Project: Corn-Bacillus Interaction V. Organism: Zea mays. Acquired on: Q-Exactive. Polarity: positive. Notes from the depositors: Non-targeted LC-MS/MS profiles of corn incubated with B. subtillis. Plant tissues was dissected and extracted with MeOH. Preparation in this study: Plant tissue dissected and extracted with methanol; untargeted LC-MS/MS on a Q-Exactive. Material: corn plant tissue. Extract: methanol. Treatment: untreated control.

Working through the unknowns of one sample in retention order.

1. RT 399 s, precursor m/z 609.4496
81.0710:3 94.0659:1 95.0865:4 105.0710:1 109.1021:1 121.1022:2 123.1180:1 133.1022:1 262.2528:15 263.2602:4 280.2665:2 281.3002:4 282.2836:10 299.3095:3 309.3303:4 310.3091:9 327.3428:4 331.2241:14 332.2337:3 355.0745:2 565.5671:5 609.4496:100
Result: Best ion formula, uncertain: C37H62NaO5+.

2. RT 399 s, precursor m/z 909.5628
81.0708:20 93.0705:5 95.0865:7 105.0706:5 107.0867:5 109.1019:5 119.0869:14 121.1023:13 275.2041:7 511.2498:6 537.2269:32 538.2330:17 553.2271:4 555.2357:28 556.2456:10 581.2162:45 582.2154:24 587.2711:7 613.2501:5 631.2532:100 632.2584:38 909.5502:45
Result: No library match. No formula scored well. Small ions: 121.1023 C9H13+, 105.0706 C8H9+, 95.0865 C7H11+, 81.0708 C6H9+.

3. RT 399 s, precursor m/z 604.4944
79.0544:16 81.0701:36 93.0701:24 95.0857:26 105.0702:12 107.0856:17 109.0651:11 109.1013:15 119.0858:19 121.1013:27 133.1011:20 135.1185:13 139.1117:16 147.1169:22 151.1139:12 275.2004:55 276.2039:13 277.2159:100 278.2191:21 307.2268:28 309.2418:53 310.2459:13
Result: Best ion formula, uncertain: C37H66NO5+.
Fragment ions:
309.2418 = C19H33O3+
307.2268 = C19H31O3+
277.2159 = C18H29O2+
275.2004 = C18H27O2+
147.1169 = C11H15+
139.1117 = C9H15O+
133.1011 = C10H13+
121.1013 = C9H13+
119.0858 = C9H11+
109.1013 = C8H13+
109.0651 = C7H9O+
107.0856 = C8H11+
105.0702 = C8H9+
95.0857 = C7H11+
93.0701 = C7H9+
81.0701 = C6H9+
79.0544 = C6H7+

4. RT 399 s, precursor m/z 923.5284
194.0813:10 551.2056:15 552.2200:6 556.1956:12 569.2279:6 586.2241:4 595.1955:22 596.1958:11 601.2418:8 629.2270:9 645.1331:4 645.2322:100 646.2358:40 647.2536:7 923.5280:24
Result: Likely formula C55H72N4O7 ([M+Na]+, ion C55H72N4NaO7+). This ion alone may not settle the call. Estimated probability 0.80.
Fragment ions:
923.5280 = C55H72N4NaO7+ precursor
647.2536 = C37H35N4O7+
596.1958 = C35H29N2NaO6+•
595.1955 = C34H28N4NaO5+
552.2200 = C37H30NO4+
194.0813 = C10H12NO3+

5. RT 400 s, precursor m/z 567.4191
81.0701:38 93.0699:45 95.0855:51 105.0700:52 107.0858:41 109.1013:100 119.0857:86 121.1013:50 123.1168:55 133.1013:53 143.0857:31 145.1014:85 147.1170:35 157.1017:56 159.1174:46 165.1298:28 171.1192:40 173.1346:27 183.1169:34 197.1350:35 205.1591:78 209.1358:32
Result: Likely formula C40H54O2 ([M+H]+, ion C40H55O2+). Estimated probability 0.74.
Fragment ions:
205.1591 = C14H21O+
183.1169 = C14H15+
159.1174 = C12H15+
157.1017 = C12H13+
147.1170 = C11H15+
145.1014 = C11H13+
143.0857 = C11H11+
133.1013 = C10H13+
123.1168 = C9H15+
121.1013 = C9H13+
119.0857 = C9H11+
109.1013 = C8H13+
107.0858 = C8H11+
105.0700 = C8H9+
95.0855 = C7H11+
93.0699 = C7H9+
81.0701 = C6H9+

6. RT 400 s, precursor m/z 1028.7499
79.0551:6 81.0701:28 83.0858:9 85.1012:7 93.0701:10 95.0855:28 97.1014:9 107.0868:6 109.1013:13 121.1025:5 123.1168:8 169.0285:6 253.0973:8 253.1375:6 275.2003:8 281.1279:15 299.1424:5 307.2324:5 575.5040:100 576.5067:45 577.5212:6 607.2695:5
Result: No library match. No formula scored well. Small ions: 123.1168 C9H15+, 109.1013 C8H13+, 97.1014 C7H13+, 95.0855 C7H11+, 93.0701 C7H9+, 85.1012 C6H13+, 83.0858 C6H11+, 81.0701 C6H9+, 79.0551 C6H7+.

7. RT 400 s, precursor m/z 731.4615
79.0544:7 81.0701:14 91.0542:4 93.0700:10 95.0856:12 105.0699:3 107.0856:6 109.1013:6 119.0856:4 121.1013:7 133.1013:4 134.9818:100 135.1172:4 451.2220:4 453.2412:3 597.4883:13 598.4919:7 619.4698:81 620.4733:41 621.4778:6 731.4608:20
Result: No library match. No formula scored well. Small ions: 121.1013 C9H13+, 109.1013 C8H13+, 107.0856 C8H11+, 95.0856 C7H11+, 93.0700 C7H9+, 81.0701 C6H9+, 79.0544 C6H7+.

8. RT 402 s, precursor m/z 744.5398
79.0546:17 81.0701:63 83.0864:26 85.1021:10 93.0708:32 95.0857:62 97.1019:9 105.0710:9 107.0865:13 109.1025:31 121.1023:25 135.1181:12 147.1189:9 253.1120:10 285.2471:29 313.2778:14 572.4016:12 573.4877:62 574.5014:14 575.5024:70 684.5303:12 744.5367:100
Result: Best ion formula, uncertain: C44H74NO8+. Estimated probability 0.57.
Fragment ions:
744.5367 = C44H74NO8+ precursor
684.5303 = C43H72O6+•
575.5024 = C37H67O4+ loss of C7H7NO4
573.4877 = C37H65O4+ loss of C7H9NO4
313.2778 = C22H35N+•
285.2471 = C20H31N+•
121.1023 = C9H13+
107.0865 = C8H11+
105.0710 = C8H9+
97.1019 = C7H13+
95.0857 = C7H11+
93.0708 = C7H9+
85.1021 = C6H13+
83.0864 = C6H11+
81.0701 = C6H9+
79.0546 = C6H7+
